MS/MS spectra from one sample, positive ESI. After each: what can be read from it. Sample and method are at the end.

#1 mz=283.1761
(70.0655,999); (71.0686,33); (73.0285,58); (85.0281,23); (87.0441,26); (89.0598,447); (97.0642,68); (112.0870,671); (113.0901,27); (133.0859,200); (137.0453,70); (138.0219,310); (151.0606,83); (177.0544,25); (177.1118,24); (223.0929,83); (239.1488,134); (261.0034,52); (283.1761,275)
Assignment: Low-mass fragments fit 89.0598 C4H9O2+, 73.0285 C3H5O2+, 70.0655 C4H8N+. Often a marker: 89.0598 (polyethylene glycol unit), 70.0655 (proline immonium); isomers are possible. Ranked ion formulas (unconfirmed): C13H23N4O3+ 0.42. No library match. Eluted at 0.6 min.

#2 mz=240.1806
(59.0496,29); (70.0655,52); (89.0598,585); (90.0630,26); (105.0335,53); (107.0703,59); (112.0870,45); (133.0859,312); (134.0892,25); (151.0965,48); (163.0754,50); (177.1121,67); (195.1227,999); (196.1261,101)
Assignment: [M+NH4]+ of C10H22O5, probably 3,6,9,12-Tetraoxatetradecan-1-ol, CCOCCOCCOCCOCCO. Likely class: Organooxygen compounds. Confidence 0.73. Eluted at 0.6 min.
Possible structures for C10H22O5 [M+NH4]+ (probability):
  73% 3,6,9,12-Tetraoxatetradecan-1-ol, CCOCCOCCOCCOCCO
  27% other
Peaks:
  195.1227 C8H19O5+
  177.1121 C8H17O4+
  151.0965 C6H15O4+ (piece *OCCOCCOCCO)
  107.0703 C4H11O3+ (piece *OCCOCCO)
  89.0598 C4H9O2+

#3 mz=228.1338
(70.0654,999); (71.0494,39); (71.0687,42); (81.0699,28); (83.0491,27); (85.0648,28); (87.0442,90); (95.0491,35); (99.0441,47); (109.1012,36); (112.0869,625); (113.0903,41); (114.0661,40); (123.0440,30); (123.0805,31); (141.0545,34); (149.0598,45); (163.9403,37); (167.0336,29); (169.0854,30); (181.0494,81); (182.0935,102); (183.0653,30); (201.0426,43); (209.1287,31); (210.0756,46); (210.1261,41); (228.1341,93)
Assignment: Likely formula C10H17N3O3 ([M+H]+, ion C10H18N3O3+). A better scan would help confirm this. Confidence 0.71. Eluted at 0.6 min.
Peaks:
  228.1341 precursor
  182.0935 C8H12N3O2+
  149.0598 C9H9O2+
  114.0661 C4H8N3O+
  112.0869 C5H10N3+
  99.0441 C5H7O2+
  87.0442 C4H7O2+
  70.0654 C4H8N+

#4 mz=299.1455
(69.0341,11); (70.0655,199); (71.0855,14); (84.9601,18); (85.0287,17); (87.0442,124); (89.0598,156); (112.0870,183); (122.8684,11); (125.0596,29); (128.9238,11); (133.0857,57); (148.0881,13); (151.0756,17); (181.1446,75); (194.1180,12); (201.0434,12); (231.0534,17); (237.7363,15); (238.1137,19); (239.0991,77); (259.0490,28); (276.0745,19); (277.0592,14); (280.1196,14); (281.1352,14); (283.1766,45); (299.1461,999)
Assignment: Low-mass fragments fit 89.0598 C4H9O2+, 87.0442 C4H7O2+, 85.0287 C4H5O2+, 71.0855 C5H11+, 70.0655 C4H8N+, 69.0341 C4H5O+. Often a marker: 89.0598 (polyethylene glycol unit), 70.0655 (proline immonium); isomers are possible. Formula: undetermined. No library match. Eluted at 0.6 min.

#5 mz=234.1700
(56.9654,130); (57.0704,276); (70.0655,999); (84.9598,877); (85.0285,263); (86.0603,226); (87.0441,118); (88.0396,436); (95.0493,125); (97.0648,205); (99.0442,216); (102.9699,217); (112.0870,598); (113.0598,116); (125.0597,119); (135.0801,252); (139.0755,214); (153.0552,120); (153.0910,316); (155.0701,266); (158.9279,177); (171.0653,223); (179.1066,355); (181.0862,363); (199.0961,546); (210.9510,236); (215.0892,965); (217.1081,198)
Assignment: Tentative composition C11H24NO4+. Eluted at 0.6 min.

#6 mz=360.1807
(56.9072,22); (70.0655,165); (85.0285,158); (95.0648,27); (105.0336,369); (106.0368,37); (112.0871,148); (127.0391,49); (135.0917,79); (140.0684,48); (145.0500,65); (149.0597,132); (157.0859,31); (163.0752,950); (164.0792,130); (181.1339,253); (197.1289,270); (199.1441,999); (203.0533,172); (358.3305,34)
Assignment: Tentative composition C20H26NO5+. Eluted at 0.6 min.

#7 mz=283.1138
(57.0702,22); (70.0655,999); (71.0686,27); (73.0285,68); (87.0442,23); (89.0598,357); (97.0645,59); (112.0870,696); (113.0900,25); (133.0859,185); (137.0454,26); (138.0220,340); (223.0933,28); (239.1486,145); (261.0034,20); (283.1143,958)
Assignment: Low-mass fragments fit 89.0598 C4H9O2+, 73.0285 C3H5O2+, 70.0655 C4H8N+. Often a marker: 89.0598 (polyethylene glycol unit), 70.0655 (proline immonium); isomers are possible. Formula: undetermined. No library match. Eluted at 0.6 min.

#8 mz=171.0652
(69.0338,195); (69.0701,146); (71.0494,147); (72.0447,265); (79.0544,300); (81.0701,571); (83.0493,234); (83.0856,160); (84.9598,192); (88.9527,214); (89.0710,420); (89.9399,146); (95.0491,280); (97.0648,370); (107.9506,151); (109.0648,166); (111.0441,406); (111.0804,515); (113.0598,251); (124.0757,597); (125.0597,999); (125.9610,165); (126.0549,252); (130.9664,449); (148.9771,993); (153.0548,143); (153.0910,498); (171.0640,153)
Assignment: Mass differences fit H2O to 153.0548, CH2O2 to 125.0597, C2H4O2 to 111.0441, C2H2O3 to 97.0648. Low-mass fragments fit 89.0710 C3H9N2O+, 83.0856 C6H11+, 81.0701 C6H9+, 79.0544 C6H7+, 69.0701 C5H9+. Formula: undetermined. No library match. Eluted at 0.6 min.

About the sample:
Organism: Homo sapiens
Acquired on: Q Exactive
Material: oral cavity swab
Method: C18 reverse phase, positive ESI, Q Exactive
Extract: ethanol-water (9:1)
Time: day 1
Keywords: SEED, untargeted metabolomics, fecal
MassIVE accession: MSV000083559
